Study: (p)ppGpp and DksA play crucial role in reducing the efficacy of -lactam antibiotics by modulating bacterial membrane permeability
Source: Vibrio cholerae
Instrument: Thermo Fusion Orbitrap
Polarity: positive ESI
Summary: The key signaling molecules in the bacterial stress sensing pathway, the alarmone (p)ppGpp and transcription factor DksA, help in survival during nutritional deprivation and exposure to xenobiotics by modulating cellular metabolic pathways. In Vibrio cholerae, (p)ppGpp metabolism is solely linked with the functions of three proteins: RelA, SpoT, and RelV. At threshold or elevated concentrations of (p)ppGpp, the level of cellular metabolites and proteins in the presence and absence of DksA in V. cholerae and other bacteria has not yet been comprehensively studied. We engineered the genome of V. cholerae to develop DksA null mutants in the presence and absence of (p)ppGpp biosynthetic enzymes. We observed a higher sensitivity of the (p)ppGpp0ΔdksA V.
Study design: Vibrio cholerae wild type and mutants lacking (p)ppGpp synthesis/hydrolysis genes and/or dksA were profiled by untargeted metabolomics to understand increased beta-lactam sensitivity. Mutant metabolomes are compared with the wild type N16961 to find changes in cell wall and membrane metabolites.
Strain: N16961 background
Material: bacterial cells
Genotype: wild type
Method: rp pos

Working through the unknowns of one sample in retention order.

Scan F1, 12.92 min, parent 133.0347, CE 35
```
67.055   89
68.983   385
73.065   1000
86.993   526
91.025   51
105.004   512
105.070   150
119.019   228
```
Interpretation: Likely magnesium adduct ion: MgC3H9O4+. The spectrum may be mixed.

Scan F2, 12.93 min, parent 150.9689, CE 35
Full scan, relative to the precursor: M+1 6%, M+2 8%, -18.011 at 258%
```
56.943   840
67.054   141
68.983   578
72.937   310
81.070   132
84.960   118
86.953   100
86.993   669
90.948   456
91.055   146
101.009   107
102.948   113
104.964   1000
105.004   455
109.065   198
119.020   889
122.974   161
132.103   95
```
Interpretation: Likely iron adduct ion: FeC2H7O4+.

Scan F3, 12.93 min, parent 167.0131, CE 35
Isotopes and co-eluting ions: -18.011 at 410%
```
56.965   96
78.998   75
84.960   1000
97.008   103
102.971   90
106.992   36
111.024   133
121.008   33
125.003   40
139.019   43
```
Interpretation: Likely calcium adduct ion: CaC5H7N2O2+.

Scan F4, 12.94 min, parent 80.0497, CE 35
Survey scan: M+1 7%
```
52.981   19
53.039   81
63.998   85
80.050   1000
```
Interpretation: Losses from the precursor: HCN to 53.039. Best ion formula, uncertain: C5H6N+.

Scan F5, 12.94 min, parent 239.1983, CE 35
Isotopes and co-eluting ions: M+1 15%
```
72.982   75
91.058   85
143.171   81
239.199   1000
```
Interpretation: Best ion formula, uncertain: C13H28NaO2+. This ion alone may not settle the call.

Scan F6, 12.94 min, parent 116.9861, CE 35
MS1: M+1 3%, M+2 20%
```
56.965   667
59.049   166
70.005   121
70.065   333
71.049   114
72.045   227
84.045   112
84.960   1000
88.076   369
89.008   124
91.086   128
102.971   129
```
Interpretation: Reads as inorganic or metal-containing ion. A better scan would help confirm this.

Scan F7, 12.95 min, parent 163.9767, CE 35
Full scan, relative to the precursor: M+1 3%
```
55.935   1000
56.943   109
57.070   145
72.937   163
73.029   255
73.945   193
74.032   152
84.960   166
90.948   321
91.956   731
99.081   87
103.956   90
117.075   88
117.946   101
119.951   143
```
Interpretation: Reads as inorganic or metal-containing ion.

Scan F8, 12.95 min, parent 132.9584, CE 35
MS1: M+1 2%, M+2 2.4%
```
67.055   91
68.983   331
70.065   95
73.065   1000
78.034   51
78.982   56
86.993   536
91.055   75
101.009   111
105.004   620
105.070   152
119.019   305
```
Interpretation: Unknown.

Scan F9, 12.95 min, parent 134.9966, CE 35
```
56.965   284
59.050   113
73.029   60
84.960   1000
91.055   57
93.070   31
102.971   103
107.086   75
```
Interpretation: Likely calcium adduct ion: CaC2H7O4+. The spectrum may be mixed.

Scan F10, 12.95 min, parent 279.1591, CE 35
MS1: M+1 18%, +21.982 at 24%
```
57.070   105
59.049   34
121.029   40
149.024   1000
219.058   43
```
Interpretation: Fragments: 149.024 C8H5O3+, 121.029 C7H5O2+, 57.070 C4H9+. Likely Dibutyl phthalate, CCCCOC(=O)c1ccccc1C(=O)OCCCC or a close isomer (C16H22O4, [M+H]+). Class: Benzene and substituted derivatives.
Structure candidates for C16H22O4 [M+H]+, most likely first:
  0.82 Dibutyl phthalate, CCCCOC(=O)c1ccccc1C(=O)OCCCC
  0.06 Diisobutyl phthalate, CC(C)COC(=O)c1ccccc1C(=O)OCC(C)C
  0.12 none of these

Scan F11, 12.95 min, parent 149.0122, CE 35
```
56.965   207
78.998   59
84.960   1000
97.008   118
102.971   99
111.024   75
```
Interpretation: Likely calcium adduct ion: CaC3H9O4+. The spectrum may be mixed.

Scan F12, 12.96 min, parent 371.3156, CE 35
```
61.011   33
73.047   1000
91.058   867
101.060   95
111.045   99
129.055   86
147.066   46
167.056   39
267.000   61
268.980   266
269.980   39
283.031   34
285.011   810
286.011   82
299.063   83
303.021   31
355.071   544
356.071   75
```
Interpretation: Composition C22H43O4+; not identified further. Much of the strong signal is not assigned to this ion. The spectrum may be mixed.

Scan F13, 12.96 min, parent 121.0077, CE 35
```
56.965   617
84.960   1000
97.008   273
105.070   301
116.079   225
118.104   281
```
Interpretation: Reads as inorganic or metal-containing ion. The spectrum may be mixed.

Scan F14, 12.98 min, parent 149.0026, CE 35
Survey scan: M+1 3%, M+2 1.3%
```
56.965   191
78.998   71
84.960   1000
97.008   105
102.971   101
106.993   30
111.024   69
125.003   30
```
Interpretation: Likely calcium adduct ion: CaC5H5N2O+.

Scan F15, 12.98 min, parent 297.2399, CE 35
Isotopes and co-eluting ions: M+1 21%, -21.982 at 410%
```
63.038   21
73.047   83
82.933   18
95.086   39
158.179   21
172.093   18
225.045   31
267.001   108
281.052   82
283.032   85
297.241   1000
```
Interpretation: Composition C16H34NaO3+; not identified further. This ion alone may not settle the call.

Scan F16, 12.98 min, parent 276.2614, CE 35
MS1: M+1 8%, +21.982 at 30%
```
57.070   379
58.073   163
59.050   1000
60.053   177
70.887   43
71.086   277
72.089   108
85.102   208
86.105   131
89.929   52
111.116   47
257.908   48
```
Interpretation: Likely formula C16H34O3 ([M+H]+, ion C16H35O3+). The selected precursor is its M+1 isotope peak.

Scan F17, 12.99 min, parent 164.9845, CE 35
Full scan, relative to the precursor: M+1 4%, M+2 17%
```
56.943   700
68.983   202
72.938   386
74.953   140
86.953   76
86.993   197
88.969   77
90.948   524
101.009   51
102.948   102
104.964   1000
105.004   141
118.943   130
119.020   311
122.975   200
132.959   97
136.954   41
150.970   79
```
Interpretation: Reads as inorganic or metal-containing ion.

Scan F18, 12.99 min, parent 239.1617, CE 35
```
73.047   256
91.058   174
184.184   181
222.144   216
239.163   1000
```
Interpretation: Reads as siloxane background ion. A better scan would help confirm this. The spectrum may be mixed.

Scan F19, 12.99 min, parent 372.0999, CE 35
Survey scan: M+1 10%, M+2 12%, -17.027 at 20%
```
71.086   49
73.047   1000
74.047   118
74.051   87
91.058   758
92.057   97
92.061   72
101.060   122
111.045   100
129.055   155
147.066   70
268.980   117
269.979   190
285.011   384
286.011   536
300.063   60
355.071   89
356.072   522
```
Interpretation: Low-mass fragments fit 129.055 C6H9O3+, 111.045 C6H7O2+, 101.060 C5H9O2+.

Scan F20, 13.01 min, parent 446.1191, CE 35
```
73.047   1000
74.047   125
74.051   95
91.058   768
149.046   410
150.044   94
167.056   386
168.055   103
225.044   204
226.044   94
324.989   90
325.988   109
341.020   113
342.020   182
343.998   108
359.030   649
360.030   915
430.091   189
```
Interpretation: Reads as siloxane background ion.

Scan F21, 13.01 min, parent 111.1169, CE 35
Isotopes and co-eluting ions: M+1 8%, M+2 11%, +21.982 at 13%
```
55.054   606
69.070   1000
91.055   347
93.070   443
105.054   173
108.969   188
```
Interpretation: Losses from the precursor: C3H6 to 69.070, C4H8 to 55.054. Composition C8H15+; not identified further. A better scan would help confirm this.

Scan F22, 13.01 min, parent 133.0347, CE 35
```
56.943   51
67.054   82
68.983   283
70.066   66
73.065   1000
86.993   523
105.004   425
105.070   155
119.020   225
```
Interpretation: Likely magnesium adduct ion: MgC3H9O4+. The spectrum may be mixed.

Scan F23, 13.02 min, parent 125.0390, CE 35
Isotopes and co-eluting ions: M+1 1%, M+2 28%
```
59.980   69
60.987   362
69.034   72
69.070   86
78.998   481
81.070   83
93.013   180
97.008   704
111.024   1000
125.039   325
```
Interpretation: Likely aluminium adduct ion: AlC2H10O4+.

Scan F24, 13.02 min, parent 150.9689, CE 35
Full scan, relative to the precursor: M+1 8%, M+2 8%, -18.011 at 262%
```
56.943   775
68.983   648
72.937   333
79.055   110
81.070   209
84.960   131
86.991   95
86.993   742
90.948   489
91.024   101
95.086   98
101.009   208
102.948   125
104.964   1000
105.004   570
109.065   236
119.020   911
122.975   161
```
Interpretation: Likely iron adduct ion: FeC2H7O4+.

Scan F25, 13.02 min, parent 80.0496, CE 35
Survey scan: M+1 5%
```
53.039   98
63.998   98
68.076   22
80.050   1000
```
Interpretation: Losses from the precursor: HCN to 53.039. Best ion formula, uncertain: C5H6N+.
